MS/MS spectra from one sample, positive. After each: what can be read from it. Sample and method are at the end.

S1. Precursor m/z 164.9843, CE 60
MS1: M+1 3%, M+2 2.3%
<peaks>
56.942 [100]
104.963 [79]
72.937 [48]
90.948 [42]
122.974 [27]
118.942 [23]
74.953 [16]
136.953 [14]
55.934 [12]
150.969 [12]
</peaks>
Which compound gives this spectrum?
Reads as inorganic or metal-containing ion. Observed at 4.3 min.

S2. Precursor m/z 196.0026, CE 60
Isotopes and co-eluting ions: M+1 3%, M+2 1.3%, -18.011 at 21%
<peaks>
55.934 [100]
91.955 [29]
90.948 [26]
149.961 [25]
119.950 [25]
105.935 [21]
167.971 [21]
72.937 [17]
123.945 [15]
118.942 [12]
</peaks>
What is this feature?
Reads as inorganic or metal-containing ion. Observed at 4.4 min.

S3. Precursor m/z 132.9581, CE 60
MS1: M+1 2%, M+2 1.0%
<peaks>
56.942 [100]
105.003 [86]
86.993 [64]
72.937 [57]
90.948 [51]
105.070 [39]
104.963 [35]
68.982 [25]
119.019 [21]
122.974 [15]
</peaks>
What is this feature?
Reads as inorganic or metal-containing ion. Observed at 4.3 min.

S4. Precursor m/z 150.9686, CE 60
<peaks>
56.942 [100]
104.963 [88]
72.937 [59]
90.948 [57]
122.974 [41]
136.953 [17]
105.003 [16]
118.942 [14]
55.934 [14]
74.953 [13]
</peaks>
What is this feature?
Reads as iron adduct ion (FeC2H7O4+). The spectrum may be mixed. Observed at 4.5 min.

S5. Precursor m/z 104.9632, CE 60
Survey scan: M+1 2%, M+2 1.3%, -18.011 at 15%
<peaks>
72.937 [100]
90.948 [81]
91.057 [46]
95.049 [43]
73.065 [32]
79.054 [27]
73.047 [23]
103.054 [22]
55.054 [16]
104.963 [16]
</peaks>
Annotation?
Reads as iron adduct ion (FeCH5O2+). Observed at 4.4 min.

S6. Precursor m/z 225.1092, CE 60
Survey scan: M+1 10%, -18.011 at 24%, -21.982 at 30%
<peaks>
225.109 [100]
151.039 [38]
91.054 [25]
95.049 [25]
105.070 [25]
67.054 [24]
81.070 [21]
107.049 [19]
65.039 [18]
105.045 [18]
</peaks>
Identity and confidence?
Tentative composition C10H18NaO4+. The call may need more than this one scan. Observed at 4.5 min.
Assigned peaks: 65.039 C5H5+; 67.054 C5H7+; 81.070 C6H9+; 91.054 C7H7+; 95.049 C6H7O+; 105.070 C8H9+; 107.049 C7H7O+; 225.109 C10H18NaO4+ precursor

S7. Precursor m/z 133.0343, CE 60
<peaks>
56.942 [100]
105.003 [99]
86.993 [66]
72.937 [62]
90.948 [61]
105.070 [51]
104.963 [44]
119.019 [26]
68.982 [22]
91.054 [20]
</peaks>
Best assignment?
Reads as magnesium adduct ion (MgC3H9O4+). The spectrum may be mixed. Observed at 4.4 min.

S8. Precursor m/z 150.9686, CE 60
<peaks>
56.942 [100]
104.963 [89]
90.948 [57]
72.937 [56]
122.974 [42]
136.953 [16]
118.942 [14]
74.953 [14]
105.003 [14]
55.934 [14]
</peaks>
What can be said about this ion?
Reads as iron adduct ion (FeC2H7O4+). The spectrum may be mixed. Observed at 4.3 min.

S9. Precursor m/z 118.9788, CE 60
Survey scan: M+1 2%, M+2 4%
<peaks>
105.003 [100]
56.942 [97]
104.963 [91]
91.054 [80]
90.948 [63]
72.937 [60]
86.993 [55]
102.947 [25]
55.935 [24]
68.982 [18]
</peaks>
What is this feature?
Reads as iron adduct ion (FeC2H7O2+). Observed at 4.4 min.

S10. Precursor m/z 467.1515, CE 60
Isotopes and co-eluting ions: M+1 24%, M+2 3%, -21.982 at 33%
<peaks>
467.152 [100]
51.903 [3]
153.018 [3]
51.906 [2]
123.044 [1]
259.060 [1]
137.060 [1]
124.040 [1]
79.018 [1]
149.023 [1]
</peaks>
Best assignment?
Likely formula C20H28O11 ([M+Na]+, ion C20H28NaO11+). Class: Fatty Acyls. Another ion of the same compound would help confirm this. Observed at 4.5 min.
Assigned peaks: 79.018 C5H3O+; 123.044 C7H7O2+; 137.060 C8H9O2+; 149.023 C8H5O3+; 153.018 C7H5O4+; 467.152 C20H28NaO11+ precursor

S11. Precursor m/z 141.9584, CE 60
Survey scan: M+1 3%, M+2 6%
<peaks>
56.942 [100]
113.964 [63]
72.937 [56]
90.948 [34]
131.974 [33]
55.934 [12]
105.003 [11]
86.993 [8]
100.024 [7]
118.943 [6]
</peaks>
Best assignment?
Reads as inorganic or metal-containing ion. Observed at 4.3 min.

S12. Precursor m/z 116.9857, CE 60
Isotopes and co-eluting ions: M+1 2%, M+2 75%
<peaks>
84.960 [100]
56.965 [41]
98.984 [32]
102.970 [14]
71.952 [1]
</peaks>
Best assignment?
Reads as inorganic or metal-containing ion. Observed at 4.4 min.

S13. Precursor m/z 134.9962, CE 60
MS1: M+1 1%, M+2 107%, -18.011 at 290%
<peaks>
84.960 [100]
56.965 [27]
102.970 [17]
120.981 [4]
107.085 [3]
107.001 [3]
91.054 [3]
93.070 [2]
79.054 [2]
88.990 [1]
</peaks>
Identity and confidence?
Reads as calcium adduct ion (CaC2H7O4+). Observed at 4.4 min.

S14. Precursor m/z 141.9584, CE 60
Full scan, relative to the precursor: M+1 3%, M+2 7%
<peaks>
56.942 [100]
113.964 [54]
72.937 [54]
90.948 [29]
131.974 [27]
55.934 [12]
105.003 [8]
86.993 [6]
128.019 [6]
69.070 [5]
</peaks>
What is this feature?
Reads as inorganic or metal-containing ion. Observed at 4.5 min.

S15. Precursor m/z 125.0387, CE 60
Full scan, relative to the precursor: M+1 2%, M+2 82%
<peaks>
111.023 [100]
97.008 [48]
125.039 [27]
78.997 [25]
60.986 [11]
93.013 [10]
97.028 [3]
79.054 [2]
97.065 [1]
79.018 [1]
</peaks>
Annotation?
Reads as aluminium adduct ion (AlC2H10O4+). Observed at 4.5 min.

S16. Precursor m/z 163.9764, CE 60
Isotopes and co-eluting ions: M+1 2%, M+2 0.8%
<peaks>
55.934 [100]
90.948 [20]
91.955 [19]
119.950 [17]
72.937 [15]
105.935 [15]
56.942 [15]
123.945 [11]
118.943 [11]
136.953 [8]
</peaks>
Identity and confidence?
Reads as inorganic or metal-containing ion. Observed at 4.3 min.

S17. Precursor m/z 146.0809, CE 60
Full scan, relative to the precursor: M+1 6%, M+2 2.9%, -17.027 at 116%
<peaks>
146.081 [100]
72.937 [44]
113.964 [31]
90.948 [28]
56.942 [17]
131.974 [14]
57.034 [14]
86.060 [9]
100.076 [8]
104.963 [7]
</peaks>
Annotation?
Tentative composition C6H12NO3+. Some main peaks are unassigned, so the spectrum may be mixed. Observed at 4.4 min.

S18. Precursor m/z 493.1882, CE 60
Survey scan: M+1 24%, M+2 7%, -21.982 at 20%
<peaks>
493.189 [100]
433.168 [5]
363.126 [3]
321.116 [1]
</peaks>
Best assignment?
Likely formula C19H34O13 ([M+Na]+, ion C19H34NaO13+). Observed at 4.5 min.
Assigned peaks: 321.116 C11H22NaO9+; 363.126 C13H24NaO10+; 433.168 C17H30NaO11+ (C2H4O2 lost); 493.189 C19H34NaO13+ precursor

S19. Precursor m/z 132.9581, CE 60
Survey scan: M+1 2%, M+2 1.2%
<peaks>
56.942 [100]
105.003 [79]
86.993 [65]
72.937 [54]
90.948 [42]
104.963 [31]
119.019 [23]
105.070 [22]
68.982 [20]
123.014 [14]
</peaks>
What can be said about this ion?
Reads as inorganic or metal-containing ion. Observed at 4.5 min.

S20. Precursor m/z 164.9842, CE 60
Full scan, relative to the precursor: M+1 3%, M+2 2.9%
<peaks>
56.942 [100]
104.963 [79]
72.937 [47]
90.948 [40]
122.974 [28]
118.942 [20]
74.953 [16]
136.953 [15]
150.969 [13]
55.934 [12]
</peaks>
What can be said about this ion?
Reads as inorganic or metal-containing ion. Observed at 4.5 min.

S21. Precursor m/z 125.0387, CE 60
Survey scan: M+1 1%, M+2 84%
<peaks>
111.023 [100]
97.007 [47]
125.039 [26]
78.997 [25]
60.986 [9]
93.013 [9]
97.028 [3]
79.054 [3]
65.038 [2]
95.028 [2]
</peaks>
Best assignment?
Reads as aluminium adduct ion (AlC2H10O4+). Observed at 4.4 min.

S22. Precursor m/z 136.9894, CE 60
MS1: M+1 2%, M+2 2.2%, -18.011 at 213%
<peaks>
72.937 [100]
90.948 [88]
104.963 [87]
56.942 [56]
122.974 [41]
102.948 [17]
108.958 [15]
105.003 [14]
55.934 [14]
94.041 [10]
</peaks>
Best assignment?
Reads as inorganic or metal-containing ion. Observed at 4.3 min.

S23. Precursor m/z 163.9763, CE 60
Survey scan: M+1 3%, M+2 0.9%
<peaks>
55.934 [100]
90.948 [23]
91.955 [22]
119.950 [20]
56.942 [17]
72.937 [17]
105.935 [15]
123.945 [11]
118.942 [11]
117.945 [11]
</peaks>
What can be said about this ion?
Reads as inorganic or metal-containing ion. Observed at 4.5 min.

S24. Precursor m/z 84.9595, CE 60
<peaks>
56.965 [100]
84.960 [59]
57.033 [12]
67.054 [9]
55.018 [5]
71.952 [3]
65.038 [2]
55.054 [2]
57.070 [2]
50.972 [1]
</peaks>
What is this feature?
Reads as inorganic or metal-containing ion. Observed at 4.3 min.

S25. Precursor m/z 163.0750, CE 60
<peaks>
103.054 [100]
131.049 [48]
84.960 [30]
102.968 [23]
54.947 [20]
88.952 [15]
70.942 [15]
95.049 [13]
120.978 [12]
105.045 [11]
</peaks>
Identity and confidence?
Likely formula C10H10O2 ([M+H]+, ion C10H11O2+). The spectrum may be mixed. Observed at 4.5 min.
Chance of each structure for C10H10O2 [M+H]+: 26% Methylcinnamate, COC(=O)C=Cc1ccccc1; 5% 2-Methoxy-4-allylidene-2,5-cyclohexadiene-1-one, C=CC=C1C=CC(=O)C(OC)=C1; 69% not listed
Assigned peaks: 95.049 C6H7O+ (C4H4O lost); 103.054 C8H7+ (C2H4O2 lost); 131.049 C9H7O+ (CH4O lost)

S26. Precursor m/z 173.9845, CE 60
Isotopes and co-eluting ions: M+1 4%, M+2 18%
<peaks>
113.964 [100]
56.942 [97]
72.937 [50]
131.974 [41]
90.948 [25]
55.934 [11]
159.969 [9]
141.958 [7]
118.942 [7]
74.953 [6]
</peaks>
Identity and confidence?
Reads as inorganic or metal-containing ion. Observed at 4.4 min.

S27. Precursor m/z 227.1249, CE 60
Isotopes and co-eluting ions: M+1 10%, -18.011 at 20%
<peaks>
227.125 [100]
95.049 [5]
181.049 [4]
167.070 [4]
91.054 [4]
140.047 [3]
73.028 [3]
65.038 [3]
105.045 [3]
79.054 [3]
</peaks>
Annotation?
Likely formula C10H20O4 ([M+Na]+, ion C10H20NaO4+). Observed at 4.5 min.
Assigned peaks: 65.038 C5H5+; 73.028 C3H5O2+; 79.054 C6H7+; 91.054 C7H7+; 95.049 C6H7O+; 227.125 C10H20NaO4+ precursor

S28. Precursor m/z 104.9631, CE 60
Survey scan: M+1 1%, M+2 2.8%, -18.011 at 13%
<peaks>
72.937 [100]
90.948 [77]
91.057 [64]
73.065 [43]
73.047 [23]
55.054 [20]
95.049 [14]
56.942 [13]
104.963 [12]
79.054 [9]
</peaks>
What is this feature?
Reads as iron adduct ion (FeCH5O2+). Observed at 4.5 min.

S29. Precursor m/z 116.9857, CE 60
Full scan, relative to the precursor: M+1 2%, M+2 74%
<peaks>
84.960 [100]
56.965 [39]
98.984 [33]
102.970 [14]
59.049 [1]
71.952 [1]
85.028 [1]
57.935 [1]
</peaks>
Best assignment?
Reads as inorganic or metal-containing ion. Observed at 4.3 min.

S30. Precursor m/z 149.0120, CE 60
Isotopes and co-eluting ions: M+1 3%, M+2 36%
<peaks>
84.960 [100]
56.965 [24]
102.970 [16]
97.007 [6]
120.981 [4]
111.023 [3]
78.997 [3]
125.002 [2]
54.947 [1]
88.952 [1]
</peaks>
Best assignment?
Reads as calcium adduct ion (CaC3H9O4+). Observed at 4.5 min.

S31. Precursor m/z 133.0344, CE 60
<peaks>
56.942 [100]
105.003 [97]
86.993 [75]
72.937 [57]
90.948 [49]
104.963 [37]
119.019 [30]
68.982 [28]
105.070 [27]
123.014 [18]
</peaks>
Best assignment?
Reads as magnesium adduct ion (MgC3H9O4+). The spectrum may be mixed. Observed at 4.5 min.

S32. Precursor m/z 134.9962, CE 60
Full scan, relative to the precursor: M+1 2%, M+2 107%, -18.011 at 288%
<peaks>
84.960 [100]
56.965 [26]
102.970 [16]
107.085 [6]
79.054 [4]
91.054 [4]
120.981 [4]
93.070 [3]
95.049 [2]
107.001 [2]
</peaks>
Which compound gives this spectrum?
Reads as calcium adduct ion (CaC2H7O4+). Observed at 4.3 min.

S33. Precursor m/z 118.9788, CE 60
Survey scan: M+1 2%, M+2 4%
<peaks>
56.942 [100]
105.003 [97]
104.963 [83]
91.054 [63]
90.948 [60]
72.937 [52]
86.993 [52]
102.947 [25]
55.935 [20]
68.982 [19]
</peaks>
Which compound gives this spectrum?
Reads as iron adduct ion (FeC2H7O2+). Observed at 4.6 min.

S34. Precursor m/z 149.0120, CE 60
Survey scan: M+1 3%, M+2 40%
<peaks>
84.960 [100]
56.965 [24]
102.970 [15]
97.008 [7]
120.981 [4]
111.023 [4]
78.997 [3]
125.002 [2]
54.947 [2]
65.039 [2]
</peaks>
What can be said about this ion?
Reads as calcium adduct ion (CaC3H9O4+). Observed at 4.3 min.

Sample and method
Acquired on: Thermo Q Exactive Orbitrap
Method: positive mode
Run type: pooled QC
This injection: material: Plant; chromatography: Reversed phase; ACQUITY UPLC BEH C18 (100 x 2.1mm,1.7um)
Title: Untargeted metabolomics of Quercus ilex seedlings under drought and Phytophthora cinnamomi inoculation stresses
